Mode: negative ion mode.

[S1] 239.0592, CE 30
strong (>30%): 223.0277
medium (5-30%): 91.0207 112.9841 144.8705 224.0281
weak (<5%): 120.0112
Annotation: Tentative formulas, best first: C8H15O6S- (34% of fragment height). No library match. Observed at 63 s.

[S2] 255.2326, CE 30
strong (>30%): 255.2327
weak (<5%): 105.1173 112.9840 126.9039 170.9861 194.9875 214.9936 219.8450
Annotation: Tentative composition C16H31O2-. May be an in-source fragment. Observed at 60 s.

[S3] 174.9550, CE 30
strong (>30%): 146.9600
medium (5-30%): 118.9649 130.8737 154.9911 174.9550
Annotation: Likely calcium adduct ion: CaC3H3O6-. (p = 0.89). Observed at 65 s.

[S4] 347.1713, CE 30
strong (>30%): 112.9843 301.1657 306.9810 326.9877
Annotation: Tentative composition C16H27O8-. Much of the strong signal is not assigned to this ion. Observed at 61 s.

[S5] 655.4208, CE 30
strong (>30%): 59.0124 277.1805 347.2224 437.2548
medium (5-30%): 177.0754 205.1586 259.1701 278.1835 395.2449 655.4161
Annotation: Likely CC(C)(C)c1cc(CCC(=O)OCC(CO)(CO)COC(=O)CCc2cc(C(C)(C)C)c(O)c(C(C)(C)C)c2)cc(C(C)(C)C)c1O (C39H60O8, [M-H]-). Class: Benzene and substituted derivatives. (p = 0.71). Observed at 67 s.
Fragment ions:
- 205.1586 C14H21O-
- 259.1701 C17H23O2-
- 277.1805 C17H25O3-
- 347.2224 C21H31O4-
- 395.2449 C22H35O6-
- 437.2548 C24H37O7-
- 655.4161 precursor
Candidates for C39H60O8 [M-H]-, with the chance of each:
- CC(C)(C)c1cc(CCC(=O)OCC(CO)(CO)COC(=O)CCc2cc(C(C)(C)C)c(O)c(C(C)(C)C)c2)cc(C(C)(C)C)c1O 0.71
- something else 0.29

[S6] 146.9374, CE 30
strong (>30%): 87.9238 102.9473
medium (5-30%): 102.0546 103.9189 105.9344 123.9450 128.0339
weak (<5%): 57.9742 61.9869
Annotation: Reads as inorganic or metal-containing ion. (p = 0.80). Observed at 66 s.

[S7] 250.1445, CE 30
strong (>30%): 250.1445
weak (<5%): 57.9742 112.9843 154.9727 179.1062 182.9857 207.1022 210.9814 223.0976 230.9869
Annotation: Tentative composition C14H20NO3-. The call may need more than this one scan. Observed at 51 s.

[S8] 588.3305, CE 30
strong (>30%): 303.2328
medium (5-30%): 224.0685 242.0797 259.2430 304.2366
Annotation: A weak lead: LPC 20:4, C28H50NO7P, [M+HCOO]-. (p = 0.56). Observed at 53 s.
Fragment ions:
- 224.0685 C7H15NO5P-
- 242.0797 C7H17NO6P-
- 259.2430 C19H31-
- 303.2328 C20H31O2-

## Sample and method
Organism or sample type: Homo sapiens
Instrument: Thermo LTQ XL
Sample: material: lung tissue; method: reversed phase C18 UPLC, LTQ XL; chromatography: Reversed phase; ACQUITY UPLC BEH C18 (50 x 2.1mm,1.7um)
Title: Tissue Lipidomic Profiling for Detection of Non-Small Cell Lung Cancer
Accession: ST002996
